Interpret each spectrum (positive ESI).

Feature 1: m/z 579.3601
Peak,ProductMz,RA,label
1,133.086,100,
2,177.112,53,
3,89.059,40,
4,102.067,30,
5,124.081,28,
6,155.098,23,
7,146.093,17,
8,221.138,12,
9,80.055,11,
10,199.125,10,
11,144.077,8,
12,87.044,7,C4H7O2+
13,166.090,6,
14,131.070,6,C6H11O3+
15,134.090,5,
16,168.107,5,
17,178.115,5,
18,188.103,5,C7H14N3O3+
19,175.094,5,
20,73.029,4,C3H5O2+
Assignment: Best ion formula, uncertain: C33H47N4O5+. This scan alone may not settle the call. Estimated probability 0.66. Retention 4.5 min.

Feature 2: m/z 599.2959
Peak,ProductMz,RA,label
1,313.156,100,
2,341.308,34,
3,314.162,16,
4,299.137,8,C17H19N2O3+
5,133.085,7,
6,538.298,6,
7,342.309,6,
8,480.281,5,
9,64.976,5,
10,335.318,5,
11,463.275,5,C32H35N2O+
12,188.108,5,C12H14NO+
Assignment: [M+H]+ of C34H38N4O6; a weak lead is C=CC1=C(C)C(=Cc2[nH]c(Cc3[nH]c(C=C4NC(=O)C(C)=C4C=C)c(C)c3CCC(=O)O)c(CCC(=O)OC)c2C)NC1=O or something close to it. Class: Tetrapyrroles and derivatives. Estimated probability 0.50. Retention 7.0 min.
Candidates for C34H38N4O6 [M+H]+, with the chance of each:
C=CC1=C(C)C(=Cc2[nH]c(Cc3[nH]c(C=C4NC(=O)C(C)=C4C=C)c(C)c3CCC(=O)O)c(CCC(=O)OC)c2C)NC1=O (0.17)
C=CC1=C(C)C(=O)NC1=Cc1[nH]c(C(C)c2[nH]c(C=C3NC(=O)C(C)=C3C=C)c(C)c2CCC(=O)O)c(CCC(=O)O)c1C (0.10)
C=CC1=C(C)C(=Cc2[nH]c(Cc3[nH]c(C=C4NC(=O)C(C)=C4C=C)c(C)c3CCC(=O)OC)c(CCC(=O)O)c2C)NC1=O (0.08)
C=CC1=C(C)C(=O)NC1=Cc1[nH]c(Cc2[nH]c(C=C3NC(=O)C(C)=C3C=C)c(C)c2CCC(=O)OC)c(CCC(=O)O)c1C (0.05)
other (0.60)

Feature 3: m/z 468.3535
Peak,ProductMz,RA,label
1,294.315,100,C20H40N+
2,312.327,30,C20H42NO+
3,295.321,20,
4,155.010,15,C3H8O5P+
5,392.294,14,C20H43NO4P+
6,466.318,8,
7,459.195,6,
8,84.081,5,C5H10N+
9,133.083,5,
10,339.219,5,
11,296.328,5,C20H42N+
12,98.103,5,
13,345.238,5,
14,357.235,5,C16H38O6P+
Assignment: Probably LPE O-18:0, C23H50NO6P, as [M+H]+. Estimated probability 0.85. Retention 7.2 min.

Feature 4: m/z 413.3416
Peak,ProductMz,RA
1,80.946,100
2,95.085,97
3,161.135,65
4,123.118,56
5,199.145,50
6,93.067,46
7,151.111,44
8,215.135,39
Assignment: Best ion formula, uncertain: C28H45O2+. Retention 8.0 min.

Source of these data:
Sample origin: Homo sapiens
Acquired on: maXis
Preparation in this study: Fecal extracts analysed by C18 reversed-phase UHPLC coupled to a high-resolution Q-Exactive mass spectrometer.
Clinical group: Crohn's disease
Material: feces
Dataset: IBD Severity Part 2 Human Samples
Keywords: Human, IBD, Fecal, Serum
